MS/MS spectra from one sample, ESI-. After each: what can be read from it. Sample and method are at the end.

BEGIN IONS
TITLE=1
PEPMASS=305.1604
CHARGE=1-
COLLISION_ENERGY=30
59.014 100 C2H3O2-
93.979 18
113.061 35 C6H9O2-
141.017 49
273.810 24
END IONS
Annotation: Tentative composition C14H25O7-. This scan alone may not settle the call. The spectrum may be mixed. Observed at 1.9 min.

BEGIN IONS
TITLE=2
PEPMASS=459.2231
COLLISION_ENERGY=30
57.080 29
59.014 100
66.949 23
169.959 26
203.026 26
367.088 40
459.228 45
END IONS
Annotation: Tentative composition C22H35O10-. This ion alone may not settle the call. The spectrum may be mixed. Observed at 1.9 min.

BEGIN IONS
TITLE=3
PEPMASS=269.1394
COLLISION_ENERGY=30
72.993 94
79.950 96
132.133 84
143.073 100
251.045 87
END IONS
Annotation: Tentative composition C14H21O5-. This scan alone may not settle the call. The spectrum may be mixed. Observed at 1.9 min.

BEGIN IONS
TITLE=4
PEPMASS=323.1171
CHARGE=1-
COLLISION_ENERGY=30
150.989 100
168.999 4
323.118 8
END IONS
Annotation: Tentative formulas, best first: C13H23O7S- 0.54. Top candidate: [M-H]- of C13H24O7S. Observed at 1.9 min.

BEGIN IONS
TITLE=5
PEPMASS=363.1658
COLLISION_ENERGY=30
59.014 100 C2H3O2-
65.680 31
87.009 33 C3H3O3-
87.294 28
113.061 37 C6H9O2-
113.643 29
324.598 28
END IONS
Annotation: Ion formula C16H27O9-; adduct and structure open. This scan alone may not settle the call. The spectrum may be mixed. Observed at 1.9 min.

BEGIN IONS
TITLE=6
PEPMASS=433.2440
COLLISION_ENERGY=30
59.014 100 C2H3O2-
87.009 30 C3H3O3-
113.063 15
284.977 51
END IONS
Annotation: Tentative composition C21H37O9-. This scan alone may not settle the call. The spectrum may be mixed. Observed at 1.9 min.

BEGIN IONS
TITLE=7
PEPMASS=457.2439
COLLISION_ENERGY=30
52.023 30
59.014 100 C2H3O2-
66.934 31
99.046 39 C5H7O2-
193.832 34
END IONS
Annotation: Tentative composition C23H37O9-. The spectrum may be mixed. Observed at 1.9 min.

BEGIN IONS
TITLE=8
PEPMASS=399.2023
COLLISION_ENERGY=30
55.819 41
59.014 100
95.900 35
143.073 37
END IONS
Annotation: Tentative composition C20H31O8-. The spectrum may be mixed. Observed at 1.9 min.

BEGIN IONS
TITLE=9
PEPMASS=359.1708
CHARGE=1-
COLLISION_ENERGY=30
51.429 12
59.014 100 C2H3O2-
69.064 10
83.514 10
167.007 12
END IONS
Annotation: Ion formula C17H27O8-; adduct and structure open. The spectrum may be mixed. Observed at 1.9 min.

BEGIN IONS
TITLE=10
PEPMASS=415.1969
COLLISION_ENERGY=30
59.014 100 C2H3O2-
87.009 31 C3H3O3-
124.009 13
295.967 14
END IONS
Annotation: Tentative composition C20H31O9-. The spectrum may be mixed. Observed at 1.9 min.

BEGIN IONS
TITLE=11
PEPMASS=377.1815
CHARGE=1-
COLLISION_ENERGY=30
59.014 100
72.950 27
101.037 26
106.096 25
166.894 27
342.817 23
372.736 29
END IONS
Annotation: Ion formula C17H29O9-; adduct and structure open. This scan alone may not settle the call. Much of the strong signal is not assigned to this ion. The spectrum may be mixed. Observed at 1.9 min.

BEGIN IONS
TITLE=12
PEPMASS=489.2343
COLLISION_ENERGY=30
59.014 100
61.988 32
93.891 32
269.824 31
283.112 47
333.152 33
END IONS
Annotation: Tentative composition C23H37O11-. This ion alone may not settle the call. Much of the strong signal is not assigned to this ion. The spectrum may be mixed. Observed at 1.9 min.

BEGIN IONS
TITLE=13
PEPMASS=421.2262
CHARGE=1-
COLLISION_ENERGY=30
56.981 9 C2HS-
59.014 19 C2H3O2-
75.025 9
80.965 100 HO3S-
99.045 9 C5H7O2-
268.794 9
333.312 8
421.229 50 C20H37O7S- precursor
END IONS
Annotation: Tentatively Docusate, CCCCC(CC)COC(=O)CC(C(=O)OCC(CC)CCCC)S(=O)(=O)O (C20H38O7S, [M-H]-). This scan alone may not settle the call. Observed at 1.9 min.
Structure candidates for C20H38O7S [M-H]-, most likely first: 52% Docusate, CCCCC(CC)COC(=O)CC(C(=O)OCC(CC)CCCC)S(=O)(=O)O | 5% 1,4-dioctoxy-1,4-dioxobutane-2-sulfonic acid, CCCCCCCCOC(=O)CC(C(=O)OCCCCCCCC)S(=O)(=O)O | 43% none of these

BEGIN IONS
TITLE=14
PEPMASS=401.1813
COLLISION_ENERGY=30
59.014 100 C2H3O2-
164.146 20
177.050 18
204.884 19
227.164 20
340.127 22
END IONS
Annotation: Tentative composition C19H29O9-. The spectrum may be mixed. Observed at 1.9 min.

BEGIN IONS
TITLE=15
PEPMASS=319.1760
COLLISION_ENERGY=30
59.014 100 C2H3O2-
63.999 17
87.009 25 C3H3O3-
145.050 17 C6H9O4-
167.108 29 C10H15O2-
169.087 19 C9H13O3-
301.219 38
END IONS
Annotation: Tentative composition C15H27O7-. This scan alone may not settle the call. The spectrum may be mixed. Observed at 1.9 min.

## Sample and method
Sample origin: Caenorhabditis elegans
Mass spectrometer: Thermo Orbitrap ID-X Tribrid
Preparation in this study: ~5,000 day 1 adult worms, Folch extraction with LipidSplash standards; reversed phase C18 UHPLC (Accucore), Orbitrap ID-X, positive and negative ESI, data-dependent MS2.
Genotype: wild type
Medium: NGM plates with OP50, 51 mM NaCl
Time: day 1 adult
Material: whole worms (day 1 adults)
Method: negative mode lipidomics, C18
Study: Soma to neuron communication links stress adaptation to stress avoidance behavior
